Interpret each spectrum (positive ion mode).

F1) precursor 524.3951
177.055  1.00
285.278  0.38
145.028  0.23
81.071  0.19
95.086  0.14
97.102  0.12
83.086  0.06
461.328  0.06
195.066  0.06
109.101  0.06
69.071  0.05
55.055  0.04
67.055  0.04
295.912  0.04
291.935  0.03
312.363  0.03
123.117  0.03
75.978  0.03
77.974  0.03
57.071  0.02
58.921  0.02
Best ion formula, uncertain: C30H54NO6+. Collision energy 27.5.
Peak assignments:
m/z 461.328 C28H45O5+
m/z 285.278 C18H37O2+
m/z 195.066 C10H11O4+
m/z 177.055 C10H9O3+
m/z 145.028 C9H5O2+
m/z 109.101 C8H13+
m/z 97.102 C7H13+
m/z 95.086 C7H11+
m/z 83.086 C6H11+
m/z 81.071 C6H9+
m/z 69.071 C5H9+

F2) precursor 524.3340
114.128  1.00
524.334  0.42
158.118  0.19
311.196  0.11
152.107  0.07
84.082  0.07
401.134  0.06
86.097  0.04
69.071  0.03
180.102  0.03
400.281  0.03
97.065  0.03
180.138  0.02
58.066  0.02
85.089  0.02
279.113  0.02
Small ions: 158.118 C8H16NO2+, 152.107 C9H14NO+, 114.128 C7H16N+. No confident formula. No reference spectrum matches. Collision energy 27.5.

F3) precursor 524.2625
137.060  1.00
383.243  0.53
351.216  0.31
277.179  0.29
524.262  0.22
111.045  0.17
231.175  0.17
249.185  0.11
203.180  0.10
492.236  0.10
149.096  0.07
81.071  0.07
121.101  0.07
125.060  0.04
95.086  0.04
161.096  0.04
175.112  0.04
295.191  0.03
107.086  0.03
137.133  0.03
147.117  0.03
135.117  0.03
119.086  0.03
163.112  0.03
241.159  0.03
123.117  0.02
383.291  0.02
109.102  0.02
Precursor loses C2H8NO4P to 383.243. Small ions: 149.096 C10H13O+, 121.101 C9H13+, 111.045 C6H7O2+, 81.071 C6H9+. Ranked ion formulas (unconfirmed): C23H43NO10P+ (score 0.45, explains 100%); C28H39NNaO7+ (score 0.10, explains 100%). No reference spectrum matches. Collision energy 27.5.

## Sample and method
Organism listed for the study: Selaginella moellendorffii
Acquired on: Q Exactive
Title: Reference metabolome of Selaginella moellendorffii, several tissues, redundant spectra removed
